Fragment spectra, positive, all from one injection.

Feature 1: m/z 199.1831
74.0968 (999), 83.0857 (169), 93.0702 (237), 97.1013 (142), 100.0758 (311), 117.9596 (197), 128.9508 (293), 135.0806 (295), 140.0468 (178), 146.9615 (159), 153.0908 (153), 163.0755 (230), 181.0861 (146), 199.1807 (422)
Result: No confident match or formula. tR 300 s.

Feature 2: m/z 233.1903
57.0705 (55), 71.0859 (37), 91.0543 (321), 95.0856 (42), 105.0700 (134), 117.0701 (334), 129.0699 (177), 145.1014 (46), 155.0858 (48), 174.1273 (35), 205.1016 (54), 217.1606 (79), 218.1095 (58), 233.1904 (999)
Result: Tentatively p-Octylacetophenone, CCCCCCCCc1ccc(C(C)=O)cc1 (C16H24O, [M+H]+). Estimated probability 0.52. tR 301 s.
Peak assignments: 233.1904 = precursor; 145.1014 = C11H13+ loss of C5H12O; 117.0701 = C9H9+; 105.0700 = C8H9+; 95.0856 = C7H11+; 91.0543 = C7H7+; 71.0859 = C5H11+; 57.0705 = C4H9+
Chance of each structure for C16H24O [M+H]+: p-Octylacetophenone, CCCCCCCCc1ccc(C(C)=O)cc1: 0.52; other: 0.48

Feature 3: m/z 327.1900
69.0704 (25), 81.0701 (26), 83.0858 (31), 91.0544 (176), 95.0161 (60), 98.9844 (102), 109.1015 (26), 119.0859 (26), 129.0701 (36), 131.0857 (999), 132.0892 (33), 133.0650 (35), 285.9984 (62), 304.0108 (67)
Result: By mass alone: 131.0857 C10H11+, 91.0544 C7H7+. tR 301 s.

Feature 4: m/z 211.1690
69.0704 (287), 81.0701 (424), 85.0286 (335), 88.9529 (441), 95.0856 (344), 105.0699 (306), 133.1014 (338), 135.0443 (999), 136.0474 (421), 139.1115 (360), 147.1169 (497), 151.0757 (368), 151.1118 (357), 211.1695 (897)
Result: By mass alone: 151.1118 C10H15O+, 95.0856 C7H11+, 85.0286 C4H5O2+, 81.0701 C6H9+, 69.0704 C5H9+. tR 301 s.

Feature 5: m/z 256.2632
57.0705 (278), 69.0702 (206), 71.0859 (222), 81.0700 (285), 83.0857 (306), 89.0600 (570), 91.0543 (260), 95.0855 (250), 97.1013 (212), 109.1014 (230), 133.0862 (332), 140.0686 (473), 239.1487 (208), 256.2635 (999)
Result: Tentative composition C16H34NO+. This scan alone may not settle the call. Estimated probability 0.80. tR 302 s.
Peak assignments: 256.2635 = precursor; 109.1014 = C8H13+; 97.1013 = C7H13+; 95.0855 = C7H11+; 83.0857 = C6H11+; 81.0700 = C6H9+; 71.0859 = C5H11+; 69.0702 = C5H9+; 57.0705 = C4H9+

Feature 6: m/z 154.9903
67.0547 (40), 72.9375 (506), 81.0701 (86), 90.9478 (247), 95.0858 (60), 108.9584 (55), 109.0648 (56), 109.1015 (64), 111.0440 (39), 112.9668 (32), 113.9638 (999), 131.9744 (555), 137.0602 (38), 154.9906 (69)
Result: Likely inorganic or metal-containing ion. Estimated probability 0.80. tR 302 s.

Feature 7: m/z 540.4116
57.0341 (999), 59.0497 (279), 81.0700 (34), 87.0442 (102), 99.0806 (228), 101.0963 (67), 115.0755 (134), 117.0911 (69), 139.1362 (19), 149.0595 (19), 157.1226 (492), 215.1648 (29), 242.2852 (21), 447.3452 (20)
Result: C27H58NO9+; most likely C27H54O9 as [M+NH4]+. No structure assigned. Class: Organooxygen compounds. Estimated probability 0.88. tR 302 s.
Peak assignments: 157.1226 = C9H17O2+; 117.0911 = C6H13O2+; 115.0755 = C6H11O2+; 101.0963 = C6H13O+; 99.0806 = C6H11O+; 87.0442 = C4H7O2+; 59.0497 = C3H7O+; 57.0341 = C3H5O+
Chance of each structure for C27H54O9 [M+NH4]+: C=CCOCC(C)OCC(C)OCC(C)OCC(C)OCC(C)OCC(C)OCC(C)OCC(C)O (in silico): 0.19; C=CCOC(C)COC(C)COC(C)COC(C)COC(C)COC(C)COC(C)COC(C)CO (in silico): 0.03; other: 0.78

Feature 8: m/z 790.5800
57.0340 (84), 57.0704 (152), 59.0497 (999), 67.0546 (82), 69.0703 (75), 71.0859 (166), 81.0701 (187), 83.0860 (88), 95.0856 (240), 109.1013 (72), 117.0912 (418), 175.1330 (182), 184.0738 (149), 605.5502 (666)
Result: By mass alone: 117.0912 C6H13O2+, 109.1013 C8H13+, 95.0856 C7H11+, 83.0860 C6H11+, 81.0701 C6H9+, 71.0859 C5H11+, 69.0703 C5H9+, 67.0546 C5H7+, 59.0497 C3H7O+, 57.0704 C4H9+, 57.0340 C3H5O+. tR 303 s.

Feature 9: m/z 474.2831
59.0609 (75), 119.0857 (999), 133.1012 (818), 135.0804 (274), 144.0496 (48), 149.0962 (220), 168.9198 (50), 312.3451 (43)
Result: Tentative composition C27H40NO6+. Estimated probability 0.81. tR 303 s.
Peak assignments: 149.0962 = C10H13O+; 135.0804 = C9H11O+; 133.1012 = C10H13+; 119.0857 = C9H11+

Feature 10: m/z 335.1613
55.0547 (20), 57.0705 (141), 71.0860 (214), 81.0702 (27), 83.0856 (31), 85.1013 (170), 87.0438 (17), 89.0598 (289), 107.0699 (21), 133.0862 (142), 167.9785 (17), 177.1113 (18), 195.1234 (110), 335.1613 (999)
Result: Tentative composition C17H28KO4+. Another ion of the same compound would help confirm this. Estimated probability 0.57. tR 303 s.
Peak assignments: 335.1613 = precursor; 107.0699 = C4H11O3+; 87.0438 = C4H7O2+; 85.1013 = C6H13+; 83.0856 = C6H11+; 81.0702 = C6H9+; 71.0860 = C5H11+; 57.0705 = C4H9+; 55.0547 = C4H7+

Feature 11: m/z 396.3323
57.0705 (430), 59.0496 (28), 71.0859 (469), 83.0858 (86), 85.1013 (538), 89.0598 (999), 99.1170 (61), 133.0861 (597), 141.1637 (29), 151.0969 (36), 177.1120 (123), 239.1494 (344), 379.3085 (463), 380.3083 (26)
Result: [M+NH4]+ of C20H42O6; a weak lead is 2-[2-[2-[2-(2-decoxyethoxy)ethoxy]ethoxy]ethoxy]ethanol, CCCCCCCCCCOCCOCCOCCOCCOCCO or something close to it. Class: Organooxygen compounds. Estimated probability 0.52. tR 304 s.
Peak assignments: 239.1494 = C10H23O6+; 177.1120 = C8H17O4+; 133.0861 = C6H13O3+; 99.1170 = C7H15+; 89.0598 = C4H9O2+; 85.1013 = C6H13+; 83.0858 = C6H11+; 71.0859 = C5H11+; 57.0705 = C4H9+
Chance of each structure for C20H42O6 [M+NH4]+: 2-[2-[2-[2-(2-decoxyethoxy)ethoxy]ethoxy]ethoxy]ethanol, CCCCCCCCCCOCCOCCOCCOCCOCCO: 0.52; CCCCC(C)CCCCOCCOCCOCCOCCOCCO: 0.06; CCCCCCC(C)CCOCCOCCOCCOCCOCCO: 0.05; CC(C)CCCCCCCOCCOCCOCCOCCOCCO: 0.04; CCCCCC(C)CCCOCCOCCOCCOCCOCCO: 0.04; other: 0.29

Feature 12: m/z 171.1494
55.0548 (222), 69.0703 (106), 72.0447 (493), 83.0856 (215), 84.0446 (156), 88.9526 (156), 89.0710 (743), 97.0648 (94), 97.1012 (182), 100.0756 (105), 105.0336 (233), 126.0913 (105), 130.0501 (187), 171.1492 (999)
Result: [M+H]+ of C9H18N2O; a weak lead is 3-Cyclohexyl-1,1-dimethylurea, CN(C)C(=O)NC1CCCCC1 or something close to it. Estimated probability 0.55. tR 304 s.
Peak assignments: 171.1492 = precursor; 126.0913 = C7H12NO+ loss of C2H7N; 100.0756 = C5H10NO+ loss of C4H9N; 97.1012 = C7H13+ loss of C2H6N2O; 97.0648 = C6H9O+ loss of C3H10N2; 89.0710 = C3H9N2O+ loss of C6H10; 84.0446 = C4H6NO+ loss of C5H13N; 83.0856 = C6H11+ loss of C3H8N2O; 72.0447 = C3H6NO+ loss of C6H13N; 69.0703 = C5H9+; 55.0548 = C4H7+
Chance of each structure for C9H18N2O [M+H]+: 3-Cyclohexyl-1,1-dimethylurea, CN(C)C(=O)NC1CCCCC1: 0.43; other: 0.57

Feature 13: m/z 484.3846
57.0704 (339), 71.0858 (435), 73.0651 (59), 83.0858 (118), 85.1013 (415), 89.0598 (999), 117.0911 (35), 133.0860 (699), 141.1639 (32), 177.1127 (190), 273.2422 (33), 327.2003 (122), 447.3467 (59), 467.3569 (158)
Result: [M+NH4]+ of C24H50O8; a weak lead is CCCCCCCCCCOCCOCCOCCOCCOCCOCCOCCO or something close to it. Class: Organooxygen compounds. Estimated probability 0.68. tR 305 s.
Peak assignments: 467.3569 = C24H51O8+ loss of NH3; 327.2003 = C14H31O8+; 177.1127 = C8H17O4+; 133.0860 = C6H13O3+; 89.0598 = C4H9O2+; 85.1013 = C6H13+; 83.0858 = C6H11+; 73.0651 = C4H9O+; 71.0858 = C5H11+; 57.0704 = C4H9+
Chance of each structure for C24H50O8 [M+NH4]+: CCCCCCCCCCOCCOCCOCCOCCOCCOCCOCCO: 0.68; other: 0.32

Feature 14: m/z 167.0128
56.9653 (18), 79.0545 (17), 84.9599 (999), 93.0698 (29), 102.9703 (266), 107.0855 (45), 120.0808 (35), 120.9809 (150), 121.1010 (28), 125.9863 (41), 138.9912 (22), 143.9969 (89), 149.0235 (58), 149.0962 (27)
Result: Likely inorganic or metal-containing ion. Estimated probability 0.80. tR 306 s.

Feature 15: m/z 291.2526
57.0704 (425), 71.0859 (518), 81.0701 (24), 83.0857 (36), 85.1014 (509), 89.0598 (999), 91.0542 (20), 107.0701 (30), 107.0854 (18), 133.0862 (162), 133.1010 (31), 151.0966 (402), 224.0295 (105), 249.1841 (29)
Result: [M+H]+ of C16H34O4; probably 2-[2-(2-decoxyethoxy)ethoxy]ethanol, CCCCCCCCCCOCCOCCOCCO or a near isomer. Class: Organooxygen compounds. Estimated probability 0.72. tR 307 s.
Peak assignments: 151.0966 = C6H15O4+; 85.1014 = C6H13+; 71.0859 = C5H11+; 57.0704 = C4H9+
Chance of each structure for C16H34O4 [M+H]+: 2-[2-(2-decoxyethoxy)ethoxy]ethanol, CCCCCCCCCCOCCOCCOCCO: 0.72; other: 0.28

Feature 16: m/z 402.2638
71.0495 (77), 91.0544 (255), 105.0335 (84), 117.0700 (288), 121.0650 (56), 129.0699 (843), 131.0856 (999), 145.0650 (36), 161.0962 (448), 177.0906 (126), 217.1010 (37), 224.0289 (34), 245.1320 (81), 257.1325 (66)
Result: Composition C24H36NO4+; not identified further. This scan alone may not settle the call. Estimated probability 0.97. tR 307 s.
Peak assignments: 177.0906 = C11H13O2+; 161.0962 = C11H13O+; 131.0856 = C10H11+; 129.0699 = C10H9+; 121.0650 = C8H9O+; 117.0700 = C9H9+; 105.0335 = C7H5O+; 91.0544 = C7H7+; 71.0495 = C4H7O+

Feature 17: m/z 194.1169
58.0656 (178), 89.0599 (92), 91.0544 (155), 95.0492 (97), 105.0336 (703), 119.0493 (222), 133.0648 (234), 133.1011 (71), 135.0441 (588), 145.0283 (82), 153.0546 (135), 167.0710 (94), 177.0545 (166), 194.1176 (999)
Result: Tentative composition C11H16NO2+. Estimated probability 0.57. tR 307 s.
Peak assignments: 194.1176 = precursor; 135.0441 = C8H7O2+ loss of C3H9N; 133.1011 = C10H13+ loss of CH3NO2; 133.0648 = C9H9O+ loss of C2H7NO; 119.0493 = C8H7O+ loss of C3H9NO; 105.0336 = C7H5O+ loss of C4H11NO; 95.0492 = C6H7O+ loss of C5H9NO; 91.0544 = C7H7+; 58.0656 = C3H8N+

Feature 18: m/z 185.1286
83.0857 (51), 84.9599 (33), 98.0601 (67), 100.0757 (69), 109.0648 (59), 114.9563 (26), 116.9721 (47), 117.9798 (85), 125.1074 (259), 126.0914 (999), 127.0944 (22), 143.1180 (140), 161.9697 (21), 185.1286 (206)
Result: Tentatively N-[3-(2-oxopyrrolidin-1-yl)propyl]acetamide, CC(=O)NCCCN1CCCC1=O (C9H16N2O2, [M+H]+). Estimated probability 0.66. tR 308 s.
Peak assignments: 185.1286 = precursor; 143.1180 = C7H15N2O+ loss of C2H2O; 126.0914 = C7H12NO+ loss of C2H5NO; 125.1074 = C7H13N2+ loss of C2H4O2; 109.0648 = C7H9O+ loss of C2H8N2O; 100.0757 = C5H10NO+ loss of C4H7NO; 98.0601 = C5H8NO+ loss of C4H9NO; 83.0857 = C6H11+
Chance of each structure for C9H16N2O2 [M+H]+: N-[3-(2-oxopyrrolidin-1-yl)propyl]acetamide, CC(=O)NCCCN1CCCC1=O: 0.66; other: 0.34

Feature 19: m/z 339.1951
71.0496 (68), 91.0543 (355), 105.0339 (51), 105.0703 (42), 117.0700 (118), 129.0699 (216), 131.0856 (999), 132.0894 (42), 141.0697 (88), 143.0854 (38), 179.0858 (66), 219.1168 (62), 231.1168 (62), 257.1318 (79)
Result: C22H27O3+; most likely C22H26O3 as [M+H]+. No structure assigned. Estimated probability 0.76. tR 308 s.
Peak assignments: 257.1318 = C20H17+ loss of C2H10O3; 219.1168 = C17H15+; 179.0858 = C14H11+; 141.0697 = C11H9+; 131.0856 = C10H11+; 129.0699 = C10H9+; 117.0700 = C9H9+; 105.0703 = C8H9+; 105.0339 = C7H5O+; 91.0543 = C7H7+; 71.0496 = C4H7O+

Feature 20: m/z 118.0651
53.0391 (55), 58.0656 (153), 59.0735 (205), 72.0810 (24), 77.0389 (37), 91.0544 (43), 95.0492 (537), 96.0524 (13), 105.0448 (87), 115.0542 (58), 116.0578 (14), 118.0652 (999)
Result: Composition C8H8N+; not identified further. tR 308 s.

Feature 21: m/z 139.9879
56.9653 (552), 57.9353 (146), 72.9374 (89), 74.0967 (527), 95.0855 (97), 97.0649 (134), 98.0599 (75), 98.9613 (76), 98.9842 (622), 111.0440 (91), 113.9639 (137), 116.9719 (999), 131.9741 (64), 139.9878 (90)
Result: Likely inorganic or metal-containing ion. This scan alone may not settle the call. Estimated probability 0.78. tR 309 s.

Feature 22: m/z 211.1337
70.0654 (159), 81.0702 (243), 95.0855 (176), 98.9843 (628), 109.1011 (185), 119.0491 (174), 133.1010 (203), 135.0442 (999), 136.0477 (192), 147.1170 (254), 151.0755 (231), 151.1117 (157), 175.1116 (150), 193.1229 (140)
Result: Precursor loses H2O to 193.1229, 2 H2O to 175.1116, C2H4O2 to 151.1117, CH2O2 + H2O to 147.1170. By mass alone: 151.1117 C10H15O+, 147.1170 C11H15+, 133.1010 C10H13+, 109.1011 C8H13+, 95.0855 C7H11+, 81.0702 C6H9+. tR 309 s.

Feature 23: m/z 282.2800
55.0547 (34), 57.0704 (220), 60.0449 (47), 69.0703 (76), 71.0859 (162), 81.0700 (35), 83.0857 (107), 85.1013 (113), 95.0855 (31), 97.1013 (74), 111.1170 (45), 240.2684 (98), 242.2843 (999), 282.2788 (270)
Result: Tentative composition C18H36NO+. Estimated probability 0.61. tR 309 s.
Peak assignments: 282.2788 = precursor; 240.2684 = C16H34N+ loss of C2H2O; 111.1170 = C8H15+; 97.1013 = C7H13+; 85.1013 = C6H13+; 83.0857 = C6H11+; 71.0859 = C5H11+; 69.0703 = C5H9+; 60.0449 = C2H6NO+; 57.0704 = C4H9+
Chance of each structure for C18H37NO2 [M+H-H2O]+: N-[(2S,3R)-3-hydroxyhexadecan-2-yl]acetamide, CCCCCCCCCCCCCC(O)C(C)NC(C)=O: 0.08; N-(16-hydroxyhexadecyl)acetamide, CC(=O)NCCCCCCCCCCCCCCCCO: 0.05; N-(1-hydroxyhexadecan-2-yl)acetamide, CCCCCCCCCCCCCCC(CO)NC(C)=O: 0.03; other: 0.84

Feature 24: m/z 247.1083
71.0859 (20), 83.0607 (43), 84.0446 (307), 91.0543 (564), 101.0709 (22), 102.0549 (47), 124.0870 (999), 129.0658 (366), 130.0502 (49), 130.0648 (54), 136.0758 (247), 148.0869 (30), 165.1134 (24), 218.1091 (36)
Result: Likely Antineoplaston A10, O=C1CCC(NC(=O)Cc2ccccc2)C(=O)N1 (C13H14N2O3, [M+H]+). Class: Carboxylic acids and derivatives. Estimated probability 0.77. tR 311 s.
Peak assignments: 136.0758 = C8H10NO+ from *NC(=O)Cc1ccccc1; 130.0648 = C9H8N+; 130.0502 = C5H8NO3+; 129.0658 = C5H9N2O2+ from *NC1CCC(=O)NC1=O; 102.0549 = C4H8NO2+; 91.0543 = C7H7+ benzyl/tropylium; 84.0446 = C4H6NO+; 83.0607 = C4H7N2+
Chance of each structure: Antineoplaston A10, O=C1CCC(NC(=O)Cc2ccccc2)C(=O)N1 as [M+H]+: 0.77; Phenylacetylglutamine, NC(=O)CCC(NC(=O)Cc1ccccc1)C(=O)O as [M+H-H2O]+: 0.14; other: 0.09

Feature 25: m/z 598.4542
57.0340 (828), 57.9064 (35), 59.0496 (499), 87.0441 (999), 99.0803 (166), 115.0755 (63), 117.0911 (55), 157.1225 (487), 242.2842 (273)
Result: Tentative composition C30H64NO10+. Estimated probability 0.58. tR 311 s.
Peak assignments: 242.2842 = C16H36N+; 157.1225 = C9H17O2+; 117.0911 = C6H13O2+; 115.0755 = C6H11O2+; 99.0803 = C6H11O+; 87.0441 = C4H7O2+; 59.0496 = C3H7O+; 57.0340 = C3H5O+

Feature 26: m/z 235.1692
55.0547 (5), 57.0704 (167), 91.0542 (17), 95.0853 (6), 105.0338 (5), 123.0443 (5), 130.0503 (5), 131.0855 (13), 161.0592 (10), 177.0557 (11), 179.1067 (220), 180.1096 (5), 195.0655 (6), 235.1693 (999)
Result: [M+H]+ of C15H22O2; a weak lead is 3,5-Ditert-butyl-4-hydroxybenzaldehyde, CC(C)(C)c1cc(C=O)cc(C(C)(C)C)c1O or something close to it. Estimated probability 0.58. tR 312 s.
Peak assignments: 235.1693 = precursor; 179.1067 = C11H15O2+ loss of C4H8; 131.0855 = C10H11+; 91.0542 = C7H7+; 57.0704 = C4H9+
Chance of each structure for C15H22O2 [M+H]+: 3,5-Ditert-butyl-4-hydroxybenzaldehyde, CC(C)(C)c1cc(C=O)cc(C(C)(C)C)c1O: 0.44; 3,5-Di-tert-butylsalicylaldehyde, CC(C)(C)c1cc(C=O)c(O)c(C(C)(C)C)c1: 0.06; other: 0.50

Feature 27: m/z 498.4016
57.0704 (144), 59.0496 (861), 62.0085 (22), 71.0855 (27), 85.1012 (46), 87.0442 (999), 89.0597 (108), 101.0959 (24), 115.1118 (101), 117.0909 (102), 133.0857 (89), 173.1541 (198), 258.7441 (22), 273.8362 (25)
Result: Tentative composition C25H56NO8+. This scan alone may not settle the call. Estimated probability 0.68. tR 312 s.
Peak assignments: 173.1541 = C10H21O2+; 133.0857 = C6H13O3+; 117.0909 = C6H13O2+; 115.1118 = C7H15O+; 89.0597 = C4H9O2+; 87.0442 = C4H7O2+; 85.1012 = C6H13+; 59.0496 = C3H7O+; 57.0704 = C4H9+
Chance of each structure for C25H52O8 [M+NH4]+: CCCCCCCCCCCOCCOCCOCCOCCOCCOCCOCCO: 0.30; other: 0.70

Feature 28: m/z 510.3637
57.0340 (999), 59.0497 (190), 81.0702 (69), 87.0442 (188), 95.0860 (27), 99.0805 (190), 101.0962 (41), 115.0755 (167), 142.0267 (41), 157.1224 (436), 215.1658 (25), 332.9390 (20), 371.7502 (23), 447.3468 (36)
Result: Tentative composition C25H52NO9+. Estimated probability 0.57. tR 314 s.
Peak assignments: 157.1224 = C9H17O2+; 115.0755 = C6H11O2+; 101.0962 = C6H13O+; 99.0805 = C6H11O+; 87.0442 = C4H7O2+; 81.0702 = C6H9+; 59.0497 = C3H7O+; 57.0340 = C3H5O+

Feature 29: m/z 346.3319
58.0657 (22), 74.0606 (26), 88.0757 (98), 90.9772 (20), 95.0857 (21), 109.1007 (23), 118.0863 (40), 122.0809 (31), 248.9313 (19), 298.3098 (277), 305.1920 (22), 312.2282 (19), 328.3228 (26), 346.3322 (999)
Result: [M+H]+ of C20H43NO3; a weak lead is N,N-bis(2-hydroxyethyl)hexadecan-1-amine oxide, CCCCCCCCCCCCCCCC[N+]([O-])(CCO)CCO or something close to it. Class: Organonitrogen compounds. Estimated probability 0.59. tR 315 s.
Peak assignments: 346.3322 = precursor; 298.3098 = C19H40NO+ loss of CH4O2; 122.0809 = C4H12NO3+; 118.0863 = C5H12NO2+; 109.1007 = C8H13+; 95.0857 = C7H11+; 88.0757 = C4H10NO+; 74.0606 = C3H8NO+; 58.0657 = C3H8N+
Chance of each structure for C20H43NO3 [M+H]+: N,N-bis(2-hydroxyethyl)hexadecan-1-amine oxide, CCCCCCCCCCCCCCCC[N+]([O-])(CCO)CCO: 0.59; other: 0.41

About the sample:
Acquired on: Q Exactive
Study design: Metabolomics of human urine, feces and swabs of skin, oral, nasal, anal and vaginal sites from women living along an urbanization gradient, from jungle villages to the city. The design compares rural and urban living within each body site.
Run type: blank
Method: C18 positive ESI, Q Exactive
Study: Amerindians UrbanizationGradient
